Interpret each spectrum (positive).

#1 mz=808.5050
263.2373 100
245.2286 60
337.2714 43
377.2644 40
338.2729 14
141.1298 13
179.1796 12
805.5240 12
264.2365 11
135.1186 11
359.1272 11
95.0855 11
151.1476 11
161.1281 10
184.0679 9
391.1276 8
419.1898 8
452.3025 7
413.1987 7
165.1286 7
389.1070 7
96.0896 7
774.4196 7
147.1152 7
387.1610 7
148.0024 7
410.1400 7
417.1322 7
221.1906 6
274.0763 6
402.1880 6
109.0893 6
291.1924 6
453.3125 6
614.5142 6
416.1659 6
By mass alone: 151.1476 C11H19+, 95.0855 C7H11+. It comes off at 464 s.

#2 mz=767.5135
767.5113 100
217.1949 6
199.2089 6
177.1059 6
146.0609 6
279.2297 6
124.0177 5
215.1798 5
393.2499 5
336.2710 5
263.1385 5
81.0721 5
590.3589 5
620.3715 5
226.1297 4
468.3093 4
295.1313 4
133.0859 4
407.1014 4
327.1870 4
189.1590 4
Ion formula probably C37H76NaO14+. Another ion of the same compound would help confirm this. It comes off at 414 s.

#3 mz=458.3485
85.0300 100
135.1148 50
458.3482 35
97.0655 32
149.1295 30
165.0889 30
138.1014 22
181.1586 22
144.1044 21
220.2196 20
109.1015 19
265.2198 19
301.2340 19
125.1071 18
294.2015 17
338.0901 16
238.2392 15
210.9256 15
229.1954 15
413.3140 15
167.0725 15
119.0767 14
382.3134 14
By mass alone: 125.1071 C7H13N2+, 109.1015 C8H13+, 97.0655 C6H9O+. It comes off at 421 s.

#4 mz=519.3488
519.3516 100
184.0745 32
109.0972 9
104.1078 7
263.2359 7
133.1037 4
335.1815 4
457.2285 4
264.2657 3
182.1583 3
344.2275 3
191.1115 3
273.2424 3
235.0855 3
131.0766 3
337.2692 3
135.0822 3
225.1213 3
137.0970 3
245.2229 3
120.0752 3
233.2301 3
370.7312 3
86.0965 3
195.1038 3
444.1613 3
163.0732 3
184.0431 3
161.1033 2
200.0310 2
By mass alone: 137.0970 C9H13O+, 104.1078 C5H14NO+, 86.0965 C5H12N+. It comes off at 377 s.

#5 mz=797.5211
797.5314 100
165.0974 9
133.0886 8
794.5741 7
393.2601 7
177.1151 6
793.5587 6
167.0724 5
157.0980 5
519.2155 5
Ion formula probably C38H78NaO15+. Another ion of the same compound would help confirm this. It comes off at 392 s.

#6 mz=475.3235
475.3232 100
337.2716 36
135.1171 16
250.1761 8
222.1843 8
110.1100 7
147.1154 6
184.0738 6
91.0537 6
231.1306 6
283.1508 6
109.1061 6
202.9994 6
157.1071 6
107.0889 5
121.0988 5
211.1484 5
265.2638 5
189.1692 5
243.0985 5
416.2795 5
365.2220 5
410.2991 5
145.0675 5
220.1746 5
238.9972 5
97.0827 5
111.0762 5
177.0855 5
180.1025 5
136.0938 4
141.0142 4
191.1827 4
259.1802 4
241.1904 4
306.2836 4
Ion formula probably C23H48NaO8+. Another ion of the same compound would help confirm this. It comes off at 378 s.

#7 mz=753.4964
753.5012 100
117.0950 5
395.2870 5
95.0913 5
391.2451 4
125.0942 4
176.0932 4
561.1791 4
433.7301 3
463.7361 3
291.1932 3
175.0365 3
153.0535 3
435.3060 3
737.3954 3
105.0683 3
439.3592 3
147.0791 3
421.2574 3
Ion formula C36H74NaO14+; adduct and structure open. Another ion of the same compound would help confirm this. It comes off at 393 s.

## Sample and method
Source: Mus musculus
MS platform: maXis
Preparation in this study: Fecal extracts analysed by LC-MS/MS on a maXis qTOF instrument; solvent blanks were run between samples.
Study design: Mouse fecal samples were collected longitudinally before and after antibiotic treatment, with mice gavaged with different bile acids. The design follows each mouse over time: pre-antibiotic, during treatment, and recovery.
Sample: time: 24 hours; method: maXis qTOF, LC-MS/MS; material: feces; treatment: antibiotics (ampicillin, vancomycin, neomycin, metronidazole) and bile acid gavage
Data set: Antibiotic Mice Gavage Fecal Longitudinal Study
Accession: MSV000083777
